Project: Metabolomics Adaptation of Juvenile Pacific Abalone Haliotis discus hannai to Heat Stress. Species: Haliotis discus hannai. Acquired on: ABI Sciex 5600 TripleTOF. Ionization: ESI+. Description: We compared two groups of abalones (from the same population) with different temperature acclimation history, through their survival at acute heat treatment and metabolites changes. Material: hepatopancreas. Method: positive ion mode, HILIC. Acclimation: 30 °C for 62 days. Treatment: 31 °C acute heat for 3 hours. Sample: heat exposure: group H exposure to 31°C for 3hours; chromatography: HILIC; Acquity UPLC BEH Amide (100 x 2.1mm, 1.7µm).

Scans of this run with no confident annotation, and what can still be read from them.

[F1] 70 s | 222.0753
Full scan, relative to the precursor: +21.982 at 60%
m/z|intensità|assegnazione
43.021|21|
45.036|14|
77.040|7|C6H5+
83.049|7|C5H7O+
87.045|100|C4H7O2+
88.042|7|
108.053|14|
130.067|14|C9H8N+ (C2H4O4 lost)
132.046|14|C8H6NO+ (C3H6O3 lost)
207.145|14|
Call: Best ion formula, uncertain: C11H12NO4+. The call may need more than this one scan.

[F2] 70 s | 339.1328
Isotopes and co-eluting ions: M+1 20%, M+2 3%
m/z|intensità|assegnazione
91.055|28|C7H7+
107.051|58|C7H7O+
119.052|38|
121.066|76|C8H9O+
131.050|28|C9H7O+
136.078|100|C8H10NO+
148.075|97|
149.061|91|C9H9O2+
164.072|29|C9H10NO2+
192.065|38|C10H10NO3+
Call: [M+H]+ of C19H18N2O4; a weak lead is O=C1NC(CO)C(c2ccc(O)cc2)OC1c1c[nH]c2ccccc12 or something close to it.
Possible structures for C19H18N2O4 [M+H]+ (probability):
- O=C1NC(CO)C(c2ccc(O)cc2)OC1c1c[nH]c2ccccc12, p=35%
- other, p=65%

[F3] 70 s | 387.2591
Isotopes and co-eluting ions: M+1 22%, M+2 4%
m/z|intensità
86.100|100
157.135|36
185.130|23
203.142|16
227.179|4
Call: C18H35N4O5+; most likely C18H34N4O5 as [M+H]+. No structure assigned. Much of the strong signal is not assigned to this ion.

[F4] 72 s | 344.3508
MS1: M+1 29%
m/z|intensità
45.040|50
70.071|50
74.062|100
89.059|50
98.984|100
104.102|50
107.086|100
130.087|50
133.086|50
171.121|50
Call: No formula scored well. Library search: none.

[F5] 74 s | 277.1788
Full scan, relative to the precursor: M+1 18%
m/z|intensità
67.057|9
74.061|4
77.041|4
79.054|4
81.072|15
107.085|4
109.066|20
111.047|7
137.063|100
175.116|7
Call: Best ion formula, uncertain: C17H25O3+. Much of the strong signal is not assigned to this ion.

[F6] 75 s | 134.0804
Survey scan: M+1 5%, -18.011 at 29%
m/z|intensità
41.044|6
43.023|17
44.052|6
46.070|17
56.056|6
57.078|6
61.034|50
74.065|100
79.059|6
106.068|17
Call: Composition C5H12NO3+; not identified further. May be an in-source fragment. Much of the strong signal is not assigned to this ion.

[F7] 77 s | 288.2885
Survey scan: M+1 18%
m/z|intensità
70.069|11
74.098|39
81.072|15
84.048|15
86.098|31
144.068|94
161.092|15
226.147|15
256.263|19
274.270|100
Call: Best ion formula, uncertain: C17H38NO2+. Much of the strong signal is not assigned to this ion.

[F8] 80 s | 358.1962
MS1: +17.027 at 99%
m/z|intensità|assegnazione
86.096|100|C5H12N+
120.085|67|
126.057|67|C6H8NO2+
127.034|67|
130.064|67|
134.077|67|
175.083|67|
196.135|67|C11H18NO2+
197.129|100|C10H17N2O2+
198.148|67|
Call: Best ion formula, uncertain: C16H28N3O6+. The call may need more than this one scan.
